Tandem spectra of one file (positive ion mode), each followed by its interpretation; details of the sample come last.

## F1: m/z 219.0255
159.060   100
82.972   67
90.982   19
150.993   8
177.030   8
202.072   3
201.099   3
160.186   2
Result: Reads as inorganic or metal-containing ion. A better scan would help confirm this. Estimated probability 0.78. Eluted at 1.8 min.

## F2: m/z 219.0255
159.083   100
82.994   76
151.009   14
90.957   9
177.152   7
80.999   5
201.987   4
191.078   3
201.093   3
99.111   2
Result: Reads as inorganic or metal-containing ion. A better scan would help confirm this. Estimated probability 0.76. Eluted at 1.8 min.

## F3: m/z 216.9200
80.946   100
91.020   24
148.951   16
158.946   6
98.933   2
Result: Reads as inorganic or metal-containing ion. Estimated probability 0.65. Eluted at 1.8 min.

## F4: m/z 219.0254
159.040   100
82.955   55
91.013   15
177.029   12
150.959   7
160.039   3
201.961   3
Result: Reads as inorganic or metal-containing ion. A better scan would help confirm this. Estimated probability 0.78. Eluted at 1.8 min.

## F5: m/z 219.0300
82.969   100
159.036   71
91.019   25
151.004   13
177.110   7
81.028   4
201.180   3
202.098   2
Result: Reads as inorganic or metal-containing ion. A better scan would help confirm this. Estimated probability 0.78. Eluted at 1.8 min.

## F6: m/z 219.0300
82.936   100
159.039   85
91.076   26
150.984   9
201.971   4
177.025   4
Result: Reads as inorganic or metal-containing ion. A better scan would help confirm this. Estimated probability 0.78. Eluted at 1.8 min.

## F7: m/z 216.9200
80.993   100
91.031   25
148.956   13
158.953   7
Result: Reads as inorganic or metal-containing ion. A better scan would help confirm this. Estimated probability 0.78. Eluted at 1.8 min.

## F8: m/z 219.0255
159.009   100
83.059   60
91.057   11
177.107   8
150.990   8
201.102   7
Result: Reads as inorganic or metal-containing ion. A better scan would help confirm this. Estimated probability 0.78. Eluted at 1.8 min.

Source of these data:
Organism or sample type: Homo sapiens
Acquired on: LTQ Orbitrap Velos (Thermo Scientific)
Sample metadata: material: maternal plasma
Study: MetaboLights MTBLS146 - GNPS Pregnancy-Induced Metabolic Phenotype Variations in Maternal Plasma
